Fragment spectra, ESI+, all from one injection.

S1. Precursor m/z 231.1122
x=70.066 y=2 [C4H8N+]
x=72.082 y=5 [C4H10N+]
x=86.098 y=5
x=91.055 y=3 [C7H7+]
x=97.029 y=2 [C5H5O2+]
x=111.044 y=5 [C6H7O2+]
x=127.039 y=3
x=135.045 y=3 [C8H7O2+ (loss of C5H8N2)]
x=141.055 y=3
x=149.940 y=6
x=161.108 y=29 [C10H13N2+ (loss of C3H2O2)]
x=167.951 y=3
x=190.991 y=2
x=203.071 y=3
x=203.119 y=51 [C12H15N2O+ (loss of CO)]
x=203.140 y=3
x=204.081 y=4
x=204.122 y=2
x=208.955 y=3
x=214.087 y=4 [C13H12NO2+ (loss of NH3)]
x=214.108 y=8
x=231.114 y=100 [precursor]
Interpretation: Ion C13H15N2O2+, likely [M+H]+ of C13H14N2O2; structure open. Confidence 0.77. It comes off at 703 s.

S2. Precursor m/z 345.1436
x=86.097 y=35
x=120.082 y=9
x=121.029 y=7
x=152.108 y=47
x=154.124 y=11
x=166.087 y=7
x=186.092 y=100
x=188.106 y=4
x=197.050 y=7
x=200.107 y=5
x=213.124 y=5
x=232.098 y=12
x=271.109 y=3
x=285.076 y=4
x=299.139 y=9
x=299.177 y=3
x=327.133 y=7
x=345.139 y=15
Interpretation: Formula candidates: C18H21N2O5+ (score 0.69, explains 78%). The first would be C18H20N2O5 as [M+H]+. Under C18H21N2O5+: peaks explained: 232.098 C13H14NO3+, 213.124 C10H17N2O3+, 200.107 C13H14NO+, 186.092 C12H12NO+, 166.087 C9H12NO2+, 154.124 C9H16NO+, 152.108 C9H14NO+, 121.029 C7H5O2+, 120.082 C8H10N+, 86.097 C5H12N+. It comes off at 707 s.

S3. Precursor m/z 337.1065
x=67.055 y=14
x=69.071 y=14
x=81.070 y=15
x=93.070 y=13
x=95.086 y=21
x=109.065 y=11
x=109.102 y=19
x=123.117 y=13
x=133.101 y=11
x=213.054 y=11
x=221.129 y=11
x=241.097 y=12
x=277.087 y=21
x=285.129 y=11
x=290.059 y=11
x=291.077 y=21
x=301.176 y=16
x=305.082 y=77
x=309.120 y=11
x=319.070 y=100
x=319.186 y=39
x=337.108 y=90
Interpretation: Tentative composition C20H17O5+. It comes off at 694 s.

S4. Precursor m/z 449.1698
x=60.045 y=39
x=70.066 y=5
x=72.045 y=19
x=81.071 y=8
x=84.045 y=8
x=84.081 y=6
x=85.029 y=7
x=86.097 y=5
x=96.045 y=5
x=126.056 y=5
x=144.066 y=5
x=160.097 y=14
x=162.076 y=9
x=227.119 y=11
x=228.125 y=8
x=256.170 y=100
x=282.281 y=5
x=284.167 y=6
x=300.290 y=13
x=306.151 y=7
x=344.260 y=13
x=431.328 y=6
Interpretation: Fragments with one fitting formula: 160.097 C7H14NO3+, 144.066 C6H10NO3+, 85.029 C4H5O2+, 84.081 C5H10N+, 84.045 C4H6NO+, 81.071 C6H9+, 72.045 C3H6NO+, 60.045 C2H6NO+. Formula candidates: C25H25N2O6+ (score 0.18, explains 78%). It comes off at 704 s.

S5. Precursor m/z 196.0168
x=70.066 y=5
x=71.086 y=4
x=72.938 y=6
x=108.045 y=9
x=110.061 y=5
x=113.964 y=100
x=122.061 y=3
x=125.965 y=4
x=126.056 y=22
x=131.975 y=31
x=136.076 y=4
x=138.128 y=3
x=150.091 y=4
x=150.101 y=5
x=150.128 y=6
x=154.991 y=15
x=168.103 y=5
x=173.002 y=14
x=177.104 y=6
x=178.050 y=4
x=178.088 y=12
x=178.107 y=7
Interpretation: Fragments with one fitting formula: 108.045 C6H6NO+. It comes off at 706 s.

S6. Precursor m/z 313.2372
x=55.055 y=20 [C4H7+]
x=57.034 y=41 [C3H5O+]
x=57.071 y=94 [C4H9+]
x=67.055 y=29 [C5H7+]
x=69.071 y=38 [C5H9+]
x=71.086 y=100 [C5H11+]
x=81.071 y=46 [C6H9+]
x=83.086 y=43 [C6H11+]
x=85.102 y=56 [C6H13+]
x=93.071 y=20 [C7H9+]
x=95.050 y=55 [C6H7O+]
x=95.086 y=68 [C7H11+]
x=109.102 y=44 [C8H13+]
x=123.117 y=23 [C9H15+]
x=149.133 y=20 [C11H17+]
x=169.065 y=50
x=197.060 y=95
x=213.066 y=26
x=214.069 y=46
x=219.114 y=30
x=267.134 y=27
x=277.218 y=33 [C18H29O2+ (loss of 2 H2O)]
Interpretation: Ion C18H33O4+, likely [M+H]+ of C18H32O4; structure open. Confidence 0.71. It comes off at 695 s.

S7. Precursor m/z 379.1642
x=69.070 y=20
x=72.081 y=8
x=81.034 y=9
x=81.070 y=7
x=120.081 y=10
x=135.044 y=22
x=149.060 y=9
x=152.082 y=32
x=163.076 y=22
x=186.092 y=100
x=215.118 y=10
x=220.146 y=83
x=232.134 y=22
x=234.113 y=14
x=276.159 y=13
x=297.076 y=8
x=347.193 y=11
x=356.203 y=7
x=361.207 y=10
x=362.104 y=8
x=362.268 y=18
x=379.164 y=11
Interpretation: Fragments with one fitting formula: 152.082 C7H10N3O+, 120.081 C8H10N+, 81.070 C6H9+, 81.034 C5H5O+, 72.081 C4H10N+, 69.070 C5H9+. Formula candidates: C14H27N4O6S+ (score 0.09, explains 78%). It comes off at 716 s.

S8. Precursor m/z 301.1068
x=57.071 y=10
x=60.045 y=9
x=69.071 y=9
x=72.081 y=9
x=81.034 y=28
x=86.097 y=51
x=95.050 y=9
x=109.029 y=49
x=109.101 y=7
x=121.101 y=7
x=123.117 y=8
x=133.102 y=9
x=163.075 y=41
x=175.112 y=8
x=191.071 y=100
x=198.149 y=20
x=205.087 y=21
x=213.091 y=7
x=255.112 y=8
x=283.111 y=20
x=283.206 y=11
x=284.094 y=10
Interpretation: Fragments with one fitting formula: 133.102 C10H13+, 123.117 C9H15+, 121.101 C9H13+, 109.101 C8H13+, 109.029 C6H5O2+, 95.050 C6H7O+, 86.097 C5H12N+, 81.034 C5H5O+, 72.081 C4H10N+, 60.045 C2H6NO+, 57.071 C4H9+. It comes off at 695 s.

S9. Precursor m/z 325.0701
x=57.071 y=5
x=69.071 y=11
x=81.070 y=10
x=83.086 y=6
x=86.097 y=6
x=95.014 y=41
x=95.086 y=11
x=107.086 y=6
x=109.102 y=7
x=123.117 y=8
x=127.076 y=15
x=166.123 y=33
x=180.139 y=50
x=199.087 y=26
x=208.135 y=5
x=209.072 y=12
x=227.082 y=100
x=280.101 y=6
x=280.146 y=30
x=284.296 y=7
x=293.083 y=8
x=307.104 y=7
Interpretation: Fragments with one fitting formula: 127.076 C7H11O2+, 123.117 C9H15+, 109.102 C8H13+, 107.086 C8H11+, 95.086 C7H11+, 95.014 C5H3O2+, 86.097 C5H12N+, 83.086 C6H11+, 81.070 C6H9+, 69.071 C5H9+. It comes off at 700 s.

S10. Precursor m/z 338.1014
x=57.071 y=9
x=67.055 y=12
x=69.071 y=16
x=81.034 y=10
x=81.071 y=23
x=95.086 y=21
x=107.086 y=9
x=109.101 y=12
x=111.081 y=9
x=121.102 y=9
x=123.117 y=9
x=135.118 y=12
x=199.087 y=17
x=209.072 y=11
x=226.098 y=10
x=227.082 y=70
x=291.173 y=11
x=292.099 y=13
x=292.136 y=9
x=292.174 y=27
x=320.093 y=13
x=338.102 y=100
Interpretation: Neutral losses: H2O to 320.093. Fragments with one fitting formula: 135.118 C10H15+, 123.117 C9H15+, 121.102 C9H13+, 111.081 C7H11O+, 109.101 C8H13+, 107.086 C8H11+, 95.086 C7H11+, 81.071 C6H9+, 81.034 C5H5O+, 69.071 C5H9+, 67.055 C5H7+, 57.071 C4H9+. It comes off at 717 s.

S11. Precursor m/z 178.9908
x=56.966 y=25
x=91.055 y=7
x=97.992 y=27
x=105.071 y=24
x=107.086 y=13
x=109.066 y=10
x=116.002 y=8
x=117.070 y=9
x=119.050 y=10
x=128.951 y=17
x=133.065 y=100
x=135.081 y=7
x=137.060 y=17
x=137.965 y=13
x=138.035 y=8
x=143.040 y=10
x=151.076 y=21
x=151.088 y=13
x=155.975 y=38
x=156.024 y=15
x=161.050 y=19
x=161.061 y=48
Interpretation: Unknown. It comes off at 717 s.

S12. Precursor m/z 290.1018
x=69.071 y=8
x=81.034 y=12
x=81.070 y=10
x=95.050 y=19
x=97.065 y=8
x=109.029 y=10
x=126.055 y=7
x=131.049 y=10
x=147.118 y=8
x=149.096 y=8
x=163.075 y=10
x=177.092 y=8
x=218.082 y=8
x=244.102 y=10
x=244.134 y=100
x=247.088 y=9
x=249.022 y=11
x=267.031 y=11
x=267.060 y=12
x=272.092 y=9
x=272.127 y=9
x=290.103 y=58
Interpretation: Fragments with one fitting formula: 147.118 C11H15+, 126.055 C6H8NO2+, 109.029 C6H5O2+, 97.065 C6H9O+, 95.050 C6H7O+, 81.070 C6H9+, 81.034 C5H5O+, 69.071 C5H9+. It comes off at 704 s.

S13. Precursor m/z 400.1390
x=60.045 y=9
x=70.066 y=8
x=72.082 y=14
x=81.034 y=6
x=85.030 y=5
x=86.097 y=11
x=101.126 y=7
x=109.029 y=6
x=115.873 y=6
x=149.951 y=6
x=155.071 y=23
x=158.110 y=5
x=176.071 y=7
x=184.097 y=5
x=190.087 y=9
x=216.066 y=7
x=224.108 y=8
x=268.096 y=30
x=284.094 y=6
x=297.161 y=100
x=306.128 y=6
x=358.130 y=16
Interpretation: Neutral losses: C2H2O to 358.130. Fragments with one fitting formula: 155.071 C8H11O3+, 109.029 C6H5O2+, 86.097 C5H12N+, 81.034 C5H5O+, 72.082 C4H10N+, 70.066 C4H8N+, 60.045 C2H6NO+. It comes off at 696 s.

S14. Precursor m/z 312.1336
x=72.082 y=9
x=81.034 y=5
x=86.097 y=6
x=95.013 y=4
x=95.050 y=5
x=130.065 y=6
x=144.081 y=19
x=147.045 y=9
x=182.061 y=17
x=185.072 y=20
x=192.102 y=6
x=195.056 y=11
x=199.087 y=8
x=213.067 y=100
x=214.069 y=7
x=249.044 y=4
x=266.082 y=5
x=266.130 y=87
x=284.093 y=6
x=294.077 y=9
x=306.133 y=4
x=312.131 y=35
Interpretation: Neutral losses: CH2O2 to 266.130. Formula candidates: C17H18N3O3+ (score 0.72, explains 83%). The first would be C17H17N3O3 as [M+H]+. Under C17H18N3O3+: fragment formulas: 266.130 C16H16N3O+, 266.082 C16H12NO3+, 213.067 C12H9N2O2+, 199.087 C12H11N2O+, 195.056 C12H7N2O+, 192.102 C11H14NO2+, 185.072 C11H9N2O+, 182.061 C12H8NO+, 147.045 C9H7O2+, 144.081 C10H10N+, 130.065 C9H8N+, 95.050 C6H7O+, 95.013 C5H3O2+, 86.097 C5H12N+, 81.034 C5H5O+, 72.082 C4H10N+. It comes off at 695 s.

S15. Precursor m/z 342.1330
x=63.073 y=5
x=69.071 y=7 [C5H9+]
x=70.066 y=5 [C4H8N+]
x=81.034 y=10 [C5H5O+]
x=82.065 y=5 [C5H8N+]
x=86.097 y=7 [C5H12N+]
x=95.013 y=5 [C5H3O2+]
x=138.826 y=5
x=177.055 y=77 [C10H9O3+]
x=192.103 y=100 [C11H14NO2+]
x=214.087 y=11 [C13H12NO2+]
x=232.097 y=21 [C13H14NO3+]
x=254.079 y=11
x=296.094 y=8 [C17H14NO4+ (loss of C2H6O)]
x=296.129 y=18 [C18H18NO3+ (loss of CH2O2)]
x=297.125 y=6
x=297.160 y=11
x=299.115 y=21
x=300.126 y=9 [C17H18NO4+ (loss of C2H2O)]
x=324.127 y=12
x=324.166 y=6
x=342.134 y=90 [precursor]
Interpretation: Ion C19H20NO5+, likely [M+H]+ of C19H19NO5; structure open. Confidence 0.73. It comes off at 699 s.

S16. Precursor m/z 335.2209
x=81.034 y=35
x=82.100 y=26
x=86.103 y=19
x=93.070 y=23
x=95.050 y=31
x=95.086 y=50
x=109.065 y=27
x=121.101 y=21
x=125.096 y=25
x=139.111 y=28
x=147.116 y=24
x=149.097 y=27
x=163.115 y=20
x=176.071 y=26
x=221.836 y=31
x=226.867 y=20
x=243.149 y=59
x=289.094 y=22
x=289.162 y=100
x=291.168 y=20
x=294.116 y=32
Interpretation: Tentative composition C20H31O4+. This spectrum alone may not be enough to confirm it. It comes off at 694 s.

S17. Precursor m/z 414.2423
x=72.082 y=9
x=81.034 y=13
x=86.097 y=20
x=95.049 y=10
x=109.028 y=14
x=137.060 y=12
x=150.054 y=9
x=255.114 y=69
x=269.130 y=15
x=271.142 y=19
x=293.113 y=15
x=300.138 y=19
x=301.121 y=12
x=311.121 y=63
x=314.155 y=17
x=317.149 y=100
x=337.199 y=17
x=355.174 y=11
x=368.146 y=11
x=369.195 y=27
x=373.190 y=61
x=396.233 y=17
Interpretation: Neutral losses: H2O to 396.233. Fragments with one fitting formula: 86.097 C5H12N+, 81.034 C5H5O+, 72.082 C4H10N+. It comes off at 694 s.

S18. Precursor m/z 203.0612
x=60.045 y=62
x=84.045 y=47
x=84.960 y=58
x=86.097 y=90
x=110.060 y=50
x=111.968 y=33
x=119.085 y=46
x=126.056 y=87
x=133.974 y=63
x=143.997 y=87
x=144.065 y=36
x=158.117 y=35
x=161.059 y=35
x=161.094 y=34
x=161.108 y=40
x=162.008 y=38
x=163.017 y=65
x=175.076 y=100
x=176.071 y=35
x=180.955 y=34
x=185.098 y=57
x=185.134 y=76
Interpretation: Fragments with one fitting formula: 126.056 C6H8NO2+, 84.045 C4H6NO+, 60.045 C2H6NO+. It comes off at 709 s.

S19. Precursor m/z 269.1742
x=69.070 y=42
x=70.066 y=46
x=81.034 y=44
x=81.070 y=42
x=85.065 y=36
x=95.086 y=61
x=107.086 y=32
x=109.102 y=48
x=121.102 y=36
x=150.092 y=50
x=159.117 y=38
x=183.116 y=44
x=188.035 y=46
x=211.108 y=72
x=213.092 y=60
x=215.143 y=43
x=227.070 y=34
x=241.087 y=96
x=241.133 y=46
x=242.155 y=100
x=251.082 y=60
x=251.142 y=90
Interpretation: Neutral losses: 3 H2O to 215.143. Fragments with one fitting formula: 121.102 C9H13+, 109.102 C8H13+, 107.086 C8H11+, 95.086 C7H11+, 85.065 C5H9O+, 81.070 C6H9+, 81.034 C5H5O+, 70.066 C4H8N+, 69.070 C5H9+. It comes off at 709 s.

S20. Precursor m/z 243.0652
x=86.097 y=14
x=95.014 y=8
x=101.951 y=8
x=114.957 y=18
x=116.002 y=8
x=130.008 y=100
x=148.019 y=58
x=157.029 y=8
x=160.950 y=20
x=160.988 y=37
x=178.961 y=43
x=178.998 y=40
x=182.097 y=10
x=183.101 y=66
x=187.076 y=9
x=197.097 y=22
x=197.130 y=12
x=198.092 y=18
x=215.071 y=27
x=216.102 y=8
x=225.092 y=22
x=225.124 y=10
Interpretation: Neutral losses: CO to 215.071. Fragments with one fitting formula: 95.014 C5H3O2+, 86.097 C5H12N+. It comes off at 699 s.

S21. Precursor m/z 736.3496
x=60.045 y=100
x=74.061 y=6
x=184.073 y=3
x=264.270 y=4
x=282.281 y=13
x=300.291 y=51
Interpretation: Fragments with one fitting formula: 74.061 C3H8NO+, 60.045 C2H6NO+. Formula candidates: C44H50NO9+ (score 0.10, explains 93%). It comes off at 695 s.

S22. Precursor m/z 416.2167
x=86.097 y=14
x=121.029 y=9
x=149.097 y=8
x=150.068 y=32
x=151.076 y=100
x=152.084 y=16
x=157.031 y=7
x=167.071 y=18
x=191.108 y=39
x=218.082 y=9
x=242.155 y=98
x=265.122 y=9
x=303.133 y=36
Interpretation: Fragments with one fitting formula: 149.097 C10H13O+, 86.097 C5H12N+. It comes off at 705 s.

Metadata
Source given for the study: cereal vinegar sediment (food)
Acquired on: Q Exactive HF-X
Preparation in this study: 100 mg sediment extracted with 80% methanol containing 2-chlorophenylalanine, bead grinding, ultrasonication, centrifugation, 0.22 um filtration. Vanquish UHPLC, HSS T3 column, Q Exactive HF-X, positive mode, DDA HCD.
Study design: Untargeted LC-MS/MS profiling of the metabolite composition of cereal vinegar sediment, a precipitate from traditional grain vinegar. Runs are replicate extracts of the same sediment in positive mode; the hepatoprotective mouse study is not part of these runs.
Material: cereal vinegar sediment
Method: positive mode, HSS T3, Q Exactive HF-X
Extract: 80% methanol
Title: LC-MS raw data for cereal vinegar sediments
